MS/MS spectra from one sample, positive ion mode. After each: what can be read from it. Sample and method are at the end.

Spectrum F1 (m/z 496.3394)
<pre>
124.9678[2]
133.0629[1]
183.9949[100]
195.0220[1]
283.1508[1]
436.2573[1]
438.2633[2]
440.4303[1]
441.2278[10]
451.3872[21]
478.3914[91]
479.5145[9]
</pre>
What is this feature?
The ion is C24H51NO7P+. Some main peaks are unassigned, so the spectrum may be mixed. It comes off at 1092 s.

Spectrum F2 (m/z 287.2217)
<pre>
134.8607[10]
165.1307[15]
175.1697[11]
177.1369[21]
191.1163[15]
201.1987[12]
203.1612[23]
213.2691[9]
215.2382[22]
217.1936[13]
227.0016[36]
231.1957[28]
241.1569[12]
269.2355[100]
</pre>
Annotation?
Best ion formula, uncertain: C16H31O4+. Some main peaks are unassigned, so the spectrum may be mixed. It comes off at 1068 s.

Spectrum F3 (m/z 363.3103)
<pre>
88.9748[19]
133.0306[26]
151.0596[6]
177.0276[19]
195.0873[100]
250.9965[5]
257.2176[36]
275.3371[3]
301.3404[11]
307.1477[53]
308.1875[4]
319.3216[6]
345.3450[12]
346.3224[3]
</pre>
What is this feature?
The ion is C20H43O5+. This scan alone may not settle the call. Some main peaks are unassigned, so the spectrum may be mixed. It comes off at 1083 s.

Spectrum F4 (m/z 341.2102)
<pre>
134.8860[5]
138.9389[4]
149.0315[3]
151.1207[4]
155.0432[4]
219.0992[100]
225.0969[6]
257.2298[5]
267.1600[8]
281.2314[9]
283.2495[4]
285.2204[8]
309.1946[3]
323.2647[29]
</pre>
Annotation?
The ion is C22H29O3+. This scan alone may not settle the call. Some main peaks are unassigned, so the spectrum may be mixed. It comes off at 1087 s.

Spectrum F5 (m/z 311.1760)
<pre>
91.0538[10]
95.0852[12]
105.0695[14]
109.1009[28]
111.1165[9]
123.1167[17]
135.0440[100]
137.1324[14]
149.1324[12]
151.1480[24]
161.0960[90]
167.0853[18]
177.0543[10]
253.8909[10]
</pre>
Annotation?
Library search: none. Formula candidates: C19H23N2O2+, score 0.23. Low-mass fragments fit 151.1480 C11H19+, 149.1324 C11H17+, 137.1324 C10H17+, 123.1167 C9H15+, 111.1165 C8H15+, 109.1009 C8H13+, 105.0695 C8H9+, 95.0852 C7H11+, 91.0538 C7H7+. It comes off at 1075 s.

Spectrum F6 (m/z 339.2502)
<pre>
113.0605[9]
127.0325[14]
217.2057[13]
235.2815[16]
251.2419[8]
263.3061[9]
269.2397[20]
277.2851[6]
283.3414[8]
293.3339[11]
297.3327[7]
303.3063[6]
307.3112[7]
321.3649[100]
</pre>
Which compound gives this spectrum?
Best ion formula, uncertain: C18H36NaO4+. This scan alone may not settle the call. Some main peaks are unassigned, so the spectrum may be mixed. It comes off at 1078 s.

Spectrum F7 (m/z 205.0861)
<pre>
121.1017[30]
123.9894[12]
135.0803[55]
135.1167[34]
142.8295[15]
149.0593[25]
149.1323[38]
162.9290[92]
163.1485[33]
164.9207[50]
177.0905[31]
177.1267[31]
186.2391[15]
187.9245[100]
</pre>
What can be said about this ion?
Best ion formula, uncertain: C12H13O3+. This spectrum alone may not be enough to confirm it. It comes off at 1066 s.

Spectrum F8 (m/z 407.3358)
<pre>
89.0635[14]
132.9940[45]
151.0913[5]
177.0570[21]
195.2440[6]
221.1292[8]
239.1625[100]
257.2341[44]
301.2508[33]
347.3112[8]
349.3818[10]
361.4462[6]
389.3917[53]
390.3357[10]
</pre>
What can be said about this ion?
Best ion formula, uncertain: C22H47O6+. This scan alone may not settle the call. Some main peaks are unassigned, so the spectrum may be mixed. It comes off at 1074 s.

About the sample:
Organism or sample type: Homo sapiens
Mass spectrometer: LTQ Orbitrap Velos
Study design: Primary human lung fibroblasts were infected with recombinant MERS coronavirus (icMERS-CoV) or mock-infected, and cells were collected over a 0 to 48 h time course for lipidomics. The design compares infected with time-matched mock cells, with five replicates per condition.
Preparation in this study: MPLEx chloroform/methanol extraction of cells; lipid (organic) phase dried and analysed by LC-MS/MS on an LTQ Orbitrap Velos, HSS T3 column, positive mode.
Material: primary lung fibroblasts
Method: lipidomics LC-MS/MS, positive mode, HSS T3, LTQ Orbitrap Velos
Treatment: mock infection (no virus)
Time: 0 h
Study: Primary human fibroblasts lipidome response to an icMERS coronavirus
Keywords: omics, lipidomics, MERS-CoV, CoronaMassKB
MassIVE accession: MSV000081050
